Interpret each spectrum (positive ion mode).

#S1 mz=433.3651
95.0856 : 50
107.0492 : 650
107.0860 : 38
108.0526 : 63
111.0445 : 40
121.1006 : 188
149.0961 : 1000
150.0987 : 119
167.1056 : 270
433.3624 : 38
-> Assigned ions: 149.0961 C10H13O+, 107.0492 C7H7O+. Best ion formula, uncertain: C28H49O3+. It comes off at 15.3 min.

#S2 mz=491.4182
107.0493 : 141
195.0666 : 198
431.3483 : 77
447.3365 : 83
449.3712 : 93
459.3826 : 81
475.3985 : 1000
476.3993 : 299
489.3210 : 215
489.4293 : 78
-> Ranked ion formulas (unconfirmed): C30H55N2O3+, score 0.08. It comes off at 15.3 min.

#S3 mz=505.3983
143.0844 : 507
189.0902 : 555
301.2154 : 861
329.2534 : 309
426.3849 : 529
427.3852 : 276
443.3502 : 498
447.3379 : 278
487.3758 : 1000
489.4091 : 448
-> Not annotated. It comes off at 15.3 min.

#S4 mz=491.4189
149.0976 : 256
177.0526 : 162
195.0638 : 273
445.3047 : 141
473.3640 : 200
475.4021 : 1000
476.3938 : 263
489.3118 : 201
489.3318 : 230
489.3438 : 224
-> Ranked ion formulas (unconfirmed): C30H55N2O3+, score 0.31. It comes off at 15.3 min.

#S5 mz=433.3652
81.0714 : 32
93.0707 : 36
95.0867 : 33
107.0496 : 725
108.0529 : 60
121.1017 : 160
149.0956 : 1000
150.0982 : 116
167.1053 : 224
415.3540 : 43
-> Fragment formulas: 415.3540 C28H47O2+, 167.1053 C10H15O2+, 149.0956 C10H13O+, 121.1017 C9H13+, 107.0496 C7H7O+. Best ion formula, uncertain: C28H49O3+. It comes off at 15.4 min.

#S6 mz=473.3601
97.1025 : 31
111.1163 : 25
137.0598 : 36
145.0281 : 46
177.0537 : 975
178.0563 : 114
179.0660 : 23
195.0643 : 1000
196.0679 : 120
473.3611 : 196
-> Assigned ions: 195.0643 C10H11O4+, 177.0537 C10H9O3+, 145.0281 C9H5O2+. Best ion formula, uncertain: C30H49O4+. It comes off at 15.4 min.

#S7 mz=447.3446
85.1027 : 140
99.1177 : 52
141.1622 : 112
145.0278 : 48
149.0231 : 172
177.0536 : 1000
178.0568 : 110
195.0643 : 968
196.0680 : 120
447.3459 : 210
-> Fragments: 195.0643 C10H11O4+, 177.0536 C10H9O3+, 149.0231 C8H5O3+, 141.1622 C10H21+, 99.1177 C7H15+, 85.1027 C6H13+. Likely formula C28H46O4 ([M+H]+, ion C28H47O4+). It comes off at 15.4 min.
Chance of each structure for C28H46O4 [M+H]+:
  octadecyl (E)-3-(4-hydroxy-3-methoxyphenyl)prop-2-enoate, CCCCCCCCCCCCCCCCCCOC(=O)C=Cc1ccc(O)c(OC)c1 (0.14)
  COc1cc(C=CC(=O)OCCCCCCCCCCCCCCCC(C)C)ccc1O (0.08)
  none of these (0.78)

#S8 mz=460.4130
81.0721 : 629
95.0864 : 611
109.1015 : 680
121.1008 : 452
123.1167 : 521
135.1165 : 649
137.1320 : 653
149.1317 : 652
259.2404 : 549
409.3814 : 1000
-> Likely formula C30H50O2 ([M+NH4]+, ion C30H54NO2+). Class: Prenol lipids. It comes off at 15.4 min.
Chance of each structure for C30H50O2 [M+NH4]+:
  CC(C)=CCCC(C)=CCCC(C)=CCCC=C(C)CCC=C(C)CC=CC(C)(C)OO (0.10)
  C=C(C)C(CCC(C)=CCCC(C)=CCCC=C(C)CCC=C(C)CCC=C(C)C)OO (0.03)
  C=C(CCC=C(C)CCC=C(C)C)C(CCC=C(C)CCC=C(C)CCC=C(C)C)OO (0.03)
  C=C(CCC=C(C)C)C(CCC(C)=CCCC=C(C)CCC=C(C)CCC=C(C)C)OO (0.03)
  none of these (0.81)

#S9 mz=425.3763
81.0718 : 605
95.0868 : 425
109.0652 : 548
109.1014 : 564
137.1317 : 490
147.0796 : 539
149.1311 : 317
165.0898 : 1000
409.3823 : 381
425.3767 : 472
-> Fragment formulas: 147.0796 C10H11O+, 137.1317 C10H17+, 109.1014 C8H13+, 109.0652 C7H9O+. Best ion formula, uncertain: C30H49O+. It comes off at 15.4 min.

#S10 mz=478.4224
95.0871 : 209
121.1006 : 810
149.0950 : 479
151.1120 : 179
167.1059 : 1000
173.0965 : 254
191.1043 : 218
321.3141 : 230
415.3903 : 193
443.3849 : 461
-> Fragments: 167.1059 C10H15O2+, 149.0950 C10H13O+, 121.1006 C9H13+. Best ion formula, uncertain: C30H56NO3+. It comes off at 15.5 min.

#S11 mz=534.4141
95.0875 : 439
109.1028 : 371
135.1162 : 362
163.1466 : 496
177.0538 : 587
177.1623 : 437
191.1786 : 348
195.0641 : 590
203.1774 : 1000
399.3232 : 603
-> Assigned ions: 399.3232 C27H43O2+, 203.1774 C15H23+, 195.0641 C10H11O4+, 177.1623 C13H21+, 177.0538 C10H9O3+, 163.1466 C12H19+. Best ion formula, uncertain: C32H56NO5+. It comes off at 15.5 min.
Chance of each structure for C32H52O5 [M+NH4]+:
  22-Acetylpriverogenin B, CC(=O)OC1CC(C)(C)CC2C13COC21CCC2C4(C)CCC(O)C(C)(C)C4CCC2(C)C1(C)CC3O (0.04)
  CC1(C)CCC2(C(=O)OCCO)CCC3(C)C(=CCC4C5(C)CCC(O)C(C)(CO)C5CCC43C)C2C1 (0.03)
  CC(=O)OC1CCC2(C)C(CCC3(C)C2CCC2C4C(C(C)CO)CCC4(C(=O)O)CCC23C)C1(C)C (0.03)
  none of these (0.90)

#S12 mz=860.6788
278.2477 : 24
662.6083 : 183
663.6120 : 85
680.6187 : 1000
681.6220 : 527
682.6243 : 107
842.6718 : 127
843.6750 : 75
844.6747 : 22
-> Fragment formulas: 842.6718 C48H92NO10+, 681.6220 C46H81O3+, 680.6187 C42H82NO5+, 662.6083 C42H80NO4+. Tentatively the lipid HexCer 42:1;O5 (C48H93NO11, [M+H]+). It comes off at 15.5 min.

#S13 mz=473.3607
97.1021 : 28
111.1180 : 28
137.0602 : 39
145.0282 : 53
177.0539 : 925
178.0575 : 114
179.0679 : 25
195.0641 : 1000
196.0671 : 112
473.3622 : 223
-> Fragment formulas: 195.0641 C10H11O4+, 177.0539 C10H9O3+, 145.0282 C9H5O2+. Best ion formula, uncertain: C30H49O4+. It comes off at 15.5 min.

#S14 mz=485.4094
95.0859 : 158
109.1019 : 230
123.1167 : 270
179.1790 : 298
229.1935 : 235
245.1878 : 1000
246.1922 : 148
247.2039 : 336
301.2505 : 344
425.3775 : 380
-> Low-mass fragments fit 109.1019 C8H13+, 95.0859 C7H11+. It comes off at 15.6 min.

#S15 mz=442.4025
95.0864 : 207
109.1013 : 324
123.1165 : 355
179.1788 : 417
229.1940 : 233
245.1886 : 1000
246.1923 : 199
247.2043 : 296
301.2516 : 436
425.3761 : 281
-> Fragment formulas: 301.2516 C21H33O+, 245.1886 C17H25O+, 179.1788 C13H23+. Best ion formula, uncertain: C30H52NO+. It comes off at 15.6 min.

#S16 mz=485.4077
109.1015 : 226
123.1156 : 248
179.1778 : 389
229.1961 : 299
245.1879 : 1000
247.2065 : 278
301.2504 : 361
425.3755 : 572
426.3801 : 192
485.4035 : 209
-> Ranked ion formulas (unconfirmed): C31H53N2O2+, score 0.19. Low-mass fragments fit 109.1015 C8H13+. It comes off at 15.6 min.

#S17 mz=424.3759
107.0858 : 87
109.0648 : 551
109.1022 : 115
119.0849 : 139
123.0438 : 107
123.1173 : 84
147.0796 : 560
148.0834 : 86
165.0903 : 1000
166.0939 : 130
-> Ranked ion formulas (unconfirmed): C26H50NO3+, score 0.44. Low-mass fragments fit 123.1173 C9H15+, 109.1022 C8H13+, 107.0858 C8H11+. It comes off at 15.6 min.

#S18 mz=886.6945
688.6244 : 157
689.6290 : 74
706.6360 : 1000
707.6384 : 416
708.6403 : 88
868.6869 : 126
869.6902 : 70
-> Fragment formulas: 868.6869 C50H94NO10+, 706.6360 C44H84NO5+, 688.6244 C44H82NO4+. Probably HexCer 44:2;O5, C50H95NO11, as [M+H]+. It comes off at 15.6 min.

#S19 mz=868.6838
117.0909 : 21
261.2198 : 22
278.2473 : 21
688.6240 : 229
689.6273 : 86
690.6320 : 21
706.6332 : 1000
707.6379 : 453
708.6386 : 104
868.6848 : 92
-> Best ion formula, uncertain: C50H94NO10+. Another ion of the same compound would help confirm this. It comes off at 15.6 min.

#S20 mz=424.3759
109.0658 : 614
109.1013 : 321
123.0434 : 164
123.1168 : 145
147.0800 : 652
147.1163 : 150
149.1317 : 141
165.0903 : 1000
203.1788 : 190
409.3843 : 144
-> Ranked ion formulas (unconfirmed): C26H50NO3+, score 0.59. The first would be C26H49NO3 as [M+H]+. Under C26H50NO3+: main product ions: 165.0903 C10H13O2+, 147.0800 C10H11O+, 109.1013 C8H13+, 109.0658 C7H9O+. It comes off at 15.6 min.

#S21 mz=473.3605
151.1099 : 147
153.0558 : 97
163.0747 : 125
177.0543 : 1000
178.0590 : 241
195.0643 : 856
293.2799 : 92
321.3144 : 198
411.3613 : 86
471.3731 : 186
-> Fragment formulas: 321.3144 C22H41O+, 195.0643 C10H11O4+, 177.0543 C10H9O3+. Best ion formula, uncertain: C30H49O4+. It comes off at 15.6 min.

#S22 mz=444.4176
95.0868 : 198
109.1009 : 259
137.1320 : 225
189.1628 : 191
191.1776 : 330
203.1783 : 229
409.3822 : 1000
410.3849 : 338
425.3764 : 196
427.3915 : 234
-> Likely formula C30H50O ([M+NH4]+, ion C30H54NO+). Class: Prenol lipids. It comes off at 15.6 min.

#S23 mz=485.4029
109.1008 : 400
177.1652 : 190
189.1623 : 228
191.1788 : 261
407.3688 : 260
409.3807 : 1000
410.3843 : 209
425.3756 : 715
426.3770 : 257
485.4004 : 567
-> Likely formula C32H52O3 ([M+H]+, ion C32H53O3+). Class: Prenol lipids. This scan alone may not settle the call. It comes off at 15.7 min.

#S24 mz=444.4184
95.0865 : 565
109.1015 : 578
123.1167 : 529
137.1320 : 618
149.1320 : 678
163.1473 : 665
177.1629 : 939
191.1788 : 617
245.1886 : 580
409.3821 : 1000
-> Main product ions: 409.3821 C30H49+, 191.1788 C14H23+, 177.1629 C13H21+, 163.1473 C12H19+, 149.1320 C11H17+, 137.1320 C10H17+. Likely formula C30H50O ([M+NH4]+, ion C30H54NO+). Class: Prenol lipids. It comes off at 15.7 min.

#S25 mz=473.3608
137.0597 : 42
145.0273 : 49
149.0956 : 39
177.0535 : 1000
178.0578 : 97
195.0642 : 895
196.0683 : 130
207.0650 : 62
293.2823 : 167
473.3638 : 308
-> Assigned ions: 195.0642 C10H11O4+, 177.0535 C10H9O3+. Likely formula C30H48O4 ([M+H]+, ion C30H49O4+). It comes off at 15.7 min.
Chance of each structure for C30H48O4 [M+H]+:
  COc1cc(C=CC(=O)OCC=C(C)CCCC(C)CCCC(C)CCCC(C)C)ccc1O (in silico) (0.16)
  CCCCCCCCC=CCCCCCCCCCCOC(=O)C=Cc1ccc(O)c(OC)c1 (0.16)
  none of these (0.68)

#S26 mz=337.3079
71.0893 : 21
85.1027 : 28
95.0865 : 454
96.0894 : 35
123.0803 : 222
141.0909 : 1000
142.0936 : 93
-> Ranked ion formulas (unconfirmed): C22H41O2+, score 0.60. Low-mass fragments fit 95.0865 C7H11+. It comes off at 15.8 min.

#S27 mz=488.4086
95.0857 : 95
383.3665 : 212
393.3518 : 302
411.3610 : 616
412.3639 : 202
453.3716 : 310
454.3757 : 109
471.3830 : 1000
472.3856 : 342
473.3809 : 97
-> Fragments: 471.3830 C31H51O3+, 453.3716 C31H49O2+, 411.3610 C29H47O+, 393.3518 C29H45+, 383.3665 C28H47+, 95.0857 C7H11+. Likely formula C31H50O3 ([M+NH4]+, ion C31H54NO3+). It comes off at 15.8 min.

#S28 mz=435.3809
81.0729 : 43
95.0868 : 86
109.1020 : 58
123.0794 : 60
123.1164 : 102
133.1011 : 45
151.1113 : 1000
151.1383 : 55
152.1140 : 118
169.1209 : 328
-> Best ion formula, uncertain: C28H51O3+. This scan alone may not settle the call. It comes off at 15.9 min.

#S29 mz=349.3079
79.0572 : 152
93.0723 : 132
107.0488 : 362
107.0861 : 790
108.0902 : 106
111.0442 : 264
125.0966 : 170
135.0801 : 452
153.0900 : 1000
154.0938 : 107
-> Ranked ion formulas (unconfirmed): C23H41O2+, score 0.35. Low-mass fragments fit 107.0861 C8H11+. It comes off at 15.9 min.

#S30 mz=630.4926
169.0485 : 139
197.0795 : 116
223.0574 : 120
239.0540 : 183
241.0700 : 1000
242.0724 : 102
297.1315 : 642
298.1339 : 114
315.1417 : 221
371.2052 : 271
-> Likely formula C35H64O8 ([M+NH4]+, ion C35H68NO8+). It comes off at 15.9 min.

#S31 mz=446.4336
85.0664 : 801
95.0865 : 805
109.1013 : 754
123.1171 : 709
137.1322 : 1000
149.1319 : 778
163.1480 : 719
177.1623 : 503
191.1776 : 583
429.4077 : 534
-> Fragment formulas: 149.1319 C11H17+, 137.1322 C10H17+, 95.0865 C7H11+, 85.0664 C5H9O+. Likely formula C30H52O ([M+NH4]+, ion C30H56NO+). It comes off at 15.9 min.

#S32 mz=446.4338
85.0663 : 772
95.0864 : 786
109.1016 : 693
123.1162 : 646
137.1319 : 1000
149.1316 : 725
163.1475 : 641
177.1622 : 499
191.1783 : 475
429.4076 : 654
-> Assigned ions: 149.1316 C11H17+, 137.1319 C10H17+, 95.0864 C7H11+, 85.0663 C5H9O+. Likely formula C30H52O ([M+NH4]+, ion C30H56NO+). It comes off at 15.9 min.

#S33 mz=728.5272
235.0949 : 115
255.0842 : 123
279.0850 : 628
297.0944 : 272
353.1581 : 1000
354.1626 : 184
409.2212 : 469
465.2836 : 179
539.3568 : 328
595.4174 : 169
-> Ranked ion formulas (unconfirmed): C40H75NO8P+, score 0.14. It comes off at 15.9 min.

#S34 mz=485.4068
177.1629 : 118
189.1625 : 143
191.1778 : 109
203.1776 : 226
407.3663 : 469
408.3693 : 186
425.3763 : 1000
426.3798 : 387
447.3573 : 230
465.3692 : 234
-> Ranked ion formulas (unconfirmed): C31H53N2O2+, score 0.12. It comes off at 15.9 min.

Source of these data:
Organism or sample type: Euphorbia milii
Instrument: Maxis II q-TOF
Preparation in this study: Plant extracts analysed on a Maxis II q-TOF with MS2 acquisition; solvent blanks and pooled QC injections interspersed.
Material: stem
Title: Various plant parts
Repository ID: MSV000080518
